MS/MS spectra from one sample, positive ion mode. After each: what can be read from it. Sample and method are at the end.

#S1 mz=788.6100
771.6013 3
770.5696 3
729.4390 3
647.5940 4 C42H79O4+ loss of C2H8NO4P
603.6133 16
184.9794 4
184.0002 100 C3H7NO6P+
Result: Tentative composition C44H87NO8P+. Class: Glycerophospholipids. Estimated probability 0.82. Elutes at 77.4 min.

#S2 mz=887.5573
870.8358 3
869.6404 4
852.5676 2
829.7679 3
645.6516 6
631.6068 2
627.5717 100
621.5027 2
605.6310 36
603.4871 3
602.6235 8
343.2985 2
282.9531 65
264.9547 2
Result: Tentative composition C45H85NaO13P+. A better scan would help confirm this. Elutes at 77.4 min.

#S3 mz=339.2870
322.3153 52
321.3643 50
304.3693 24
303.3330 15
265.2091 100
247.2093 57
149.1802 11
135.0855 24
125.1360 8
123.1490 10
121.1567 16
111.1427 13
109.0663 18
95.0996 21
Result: Ion formula C21H39O3+; adduct and structure open. A better scan would help confirm this. Some main peaks are unassigned, so the spectrum may be mixed. Elutes at 77.4 min.

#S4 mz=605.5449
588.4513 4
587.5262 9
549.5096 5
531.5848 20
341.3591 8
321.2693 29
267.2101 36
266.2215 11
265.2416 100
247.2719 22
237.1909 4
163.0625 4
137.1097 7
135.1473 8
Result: Tentative composition C39H73O4+. Elutes at 77.5 min.

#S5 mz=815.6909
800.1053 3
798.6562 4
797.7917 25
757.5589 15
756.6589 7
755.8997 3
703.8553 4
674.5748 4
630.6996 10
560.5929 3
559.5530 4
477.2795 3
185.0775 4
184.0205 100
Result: Tentative composition C47H96N2O6P+. A better scan would help confirm this. Some main peaks are unassigned, so the spectrum may be mixed. Elutes at 77.6 min.

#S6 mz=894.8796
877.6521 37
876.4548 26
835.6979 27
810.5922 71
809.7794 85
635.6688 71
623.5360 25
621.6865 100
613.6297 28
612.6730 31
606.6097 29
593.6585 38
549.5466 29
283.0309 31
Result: Tentative composition C57H116NO5+. Elutes at 77.7 min.

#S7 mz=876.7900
859.7250 18
605.5828 6 C40H77O3+
604.6191 2
603.5917 36
577.5392 100
575.6407 5
Result: Tentative composition C55H106NO6+. Estimated probability 0.68. Elutes at 77.8 min.

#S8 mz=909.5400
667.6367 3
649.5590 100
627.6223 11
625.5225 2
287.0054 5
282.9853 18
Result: Tentative composition C49H82O13P+. A better scan would help confirm this. Elutes at 77.8 min.

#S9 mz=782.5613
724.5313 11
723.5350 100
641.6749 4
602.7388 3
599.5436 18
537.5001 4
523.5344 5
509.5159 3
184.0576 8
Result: Tentative composition C44H81NO8P+. A better scan would help confirm this. Elutes at 78.0 min.

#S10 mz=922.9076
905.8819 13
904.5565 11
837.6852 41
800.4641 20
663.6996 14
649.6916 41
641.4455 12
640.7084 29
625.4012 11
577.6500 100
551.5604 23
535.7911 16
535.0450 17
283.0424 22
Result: Tentative composition C59H120NO5+. A better scan would help confirm this. Elutes at 78.1 min.

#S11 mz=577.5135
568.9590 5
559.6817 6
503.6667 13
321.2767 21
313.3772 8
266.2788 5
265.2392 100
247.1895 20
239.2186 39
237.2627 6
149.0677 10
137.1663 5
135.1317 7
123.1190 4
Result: Tentative composition C37H69O4+. Elutes at 78.1 min.

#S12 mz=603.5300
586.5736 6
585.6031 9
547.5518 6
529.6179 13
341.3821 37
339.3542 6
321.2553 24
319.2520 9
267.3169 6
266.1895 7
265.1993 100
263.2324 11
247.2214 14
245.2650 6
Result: Ion formula C39H71O4+; adduct and structure open. A better scan would help confirm this. Elutes at 78.3 min.

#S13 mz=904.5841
887.7149 28
819.6544 31
782.8135 5
768.6955 7
647.4648 3
644.3474 3
631.6406 18
622.5424 3
605.5557 100 C36H78O4P+
604.5267 9 C38H70NO4+
603.5416 39 C36H76O4P+
577.6672 21
286.9690 4
184.0389 3
Result: Tentatively the lipid PI 38:4 (C47H83O13P, [M+NH4]+). A better scan would help confirm this. Estimated probability 0.69. Elutes at 78.4 min.

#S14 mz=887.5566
827.6354 3
715.8012 3
645.6981 6
628.3330 5
627.5491 100
626.6013 3
605.5977 35
565.6645 2
497.3007 2
343.2641 2
341.3904 5
283.0389 66 C10H12NaO8+
265.0662 4
184.0427 4
Result: Tentative composition C52H80NaO10+. Estimated probability 0.60. Elutes at 78.5 min.

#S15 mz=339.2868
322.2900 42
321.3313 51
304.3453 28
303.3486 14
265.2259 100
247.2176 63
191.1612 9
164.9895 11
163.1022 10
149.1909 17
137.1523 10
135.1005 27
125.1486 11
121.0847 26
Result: Ion formula C21H39O3+; adduct and structure open. A better scan would help confirm this. Some main peaks are unassigned, so the spectrum may be mixed. Elutes at 78.5 min.

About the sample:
Organism or sample type: Homo sapiens
Mass spectrometer: LTQ Orbitrap Velos
Preparation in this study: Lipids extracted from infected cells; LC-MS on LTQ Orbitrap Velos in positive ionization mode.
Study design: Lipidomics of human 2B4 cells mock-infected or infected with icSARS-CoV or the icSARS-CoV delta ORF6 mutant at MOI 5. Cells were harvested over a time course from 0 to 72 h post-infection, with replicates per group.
Treatment: mock infection
Time: 72 h post-infection
Dose: MOI 5
Strain: 2B4
Method: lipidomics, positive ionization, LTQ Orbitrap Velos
Material: cells
Study: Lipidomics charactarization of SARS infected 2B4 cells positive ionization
